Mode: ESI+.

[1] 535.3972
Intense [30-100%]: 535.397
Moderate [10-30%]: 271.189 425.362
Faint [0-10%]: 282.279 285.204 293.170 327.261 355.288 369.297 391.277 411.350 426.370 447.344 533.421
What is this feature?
Ion formula probably C30H56NaO6+. Eluted at 11.1 min.
Annotated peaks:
271.189: C13H28NaO4+
285.204: C14H30NaO4+
369.297: C20H42NaO4+
447.344: C26H48NaO4+ (C4H8O2 lost)
535.397: C30H56NaO6+ precursor

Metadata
Source given for the study: food metagenome
Acquired on: maXis
Preparation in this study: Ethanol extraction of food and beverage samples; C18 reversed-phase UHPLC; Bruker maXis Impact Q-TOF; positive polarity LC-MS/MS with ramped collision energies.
Material: food and beverage
Method: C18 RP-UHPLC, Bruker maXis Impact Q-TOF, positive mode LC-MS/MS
Extract: ethanol
Study: Global Foodomics dataset 3500
